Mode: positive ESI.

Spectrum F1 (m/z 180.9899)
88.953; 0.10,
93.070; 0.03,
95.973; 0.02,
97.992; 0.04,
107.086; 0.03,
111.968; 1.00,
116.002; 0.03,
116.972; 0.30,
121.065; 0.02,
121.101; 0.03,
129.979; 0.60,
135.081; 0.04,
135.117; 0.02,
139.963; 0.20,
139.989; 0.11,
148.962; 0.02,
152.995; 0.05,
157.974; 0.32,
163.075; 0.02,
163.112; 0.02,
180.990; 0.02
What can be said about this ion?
Reads as inorganic or metal-containing ion. Estimated probability 0.80. Retention time: 13.5 min.

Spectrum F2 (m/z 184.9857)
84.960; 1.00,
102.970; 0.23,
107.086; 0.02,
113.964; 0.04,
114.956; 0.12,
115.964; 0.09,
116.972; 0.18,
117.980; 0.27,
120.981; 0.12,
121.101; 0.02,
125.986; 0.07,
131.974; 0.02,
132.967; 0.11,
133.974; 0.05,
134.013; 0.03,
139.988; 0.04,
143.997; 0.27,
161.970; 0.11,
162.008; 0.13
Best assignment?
Reads as inorganic or metal-containing ion. Estimated probability 0.80. Retention time: 13.5 min.

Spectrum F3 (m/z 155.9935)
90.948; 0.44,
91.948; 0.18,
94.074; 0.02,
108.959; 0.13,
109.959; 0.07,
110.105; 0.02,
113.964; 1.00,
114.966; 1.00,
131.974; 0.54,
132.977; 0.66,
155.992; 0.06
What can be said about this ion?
Reads as inorganic or metal-containing ion. Estimated probability 0.80. Retention time: 13.5 min.

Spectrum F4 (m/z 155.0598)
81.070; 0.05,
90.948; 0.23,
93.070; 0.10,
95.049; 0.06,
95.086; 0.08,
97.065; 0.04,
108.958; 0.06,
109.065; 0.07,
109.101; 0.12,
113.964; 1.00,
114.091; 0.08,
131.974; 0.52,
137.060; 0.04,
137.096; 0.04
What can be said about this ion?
By mass alone: 109.065 C7H9O+, 81.070 C6H9+. Retention time: 5.3 min.

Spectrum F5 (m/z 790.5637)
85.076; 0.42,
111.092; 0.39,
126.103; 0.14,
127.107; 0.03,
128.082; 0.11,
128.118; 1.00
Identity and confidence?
By mass alone: 128.118 C6H14N3+, 128.082 C5H10N3O+, 126.103 C6H12N3+, 111.092 C6H11N2+, 85.076 C4H9N2+. Retention time: 11.3 min.

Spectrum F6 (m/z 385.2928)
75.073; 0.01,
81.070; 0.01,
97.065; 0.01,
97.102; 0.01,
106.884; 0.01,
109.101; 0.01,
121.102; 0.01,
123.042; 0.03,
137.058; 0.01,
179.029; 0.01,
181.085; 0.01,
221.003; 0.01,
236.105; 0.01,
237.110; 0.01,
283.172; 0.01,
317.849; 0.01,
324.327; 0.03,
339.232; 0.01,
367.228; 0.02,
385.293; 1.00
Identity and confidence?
Composition C20H42NaO5+; not identified further. Another ion of the same compound would help confirm this. Retention time: 10.9 min.

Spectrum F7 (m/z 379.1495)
115.076; 0.51 <C6H11O2+>,
146.982; 0.23 <C2H5NaO4P+>,
164.992; 0.06 <C2H7NaO5P+>,
203.045; 0.03,
265.081; 1.00 <C8H19NaO6P+>,
379.144; 0.05
Annotation?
Ion C14H29NaO8P+, likely [M+Na]+ of C14H29O8P; structure open. Estimated probability 0.77. Retention time: 7.6 min.

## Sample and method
Source given for the study: environmental samples
MS platform: Q Exactive
Material: aerosol filter extract
Study: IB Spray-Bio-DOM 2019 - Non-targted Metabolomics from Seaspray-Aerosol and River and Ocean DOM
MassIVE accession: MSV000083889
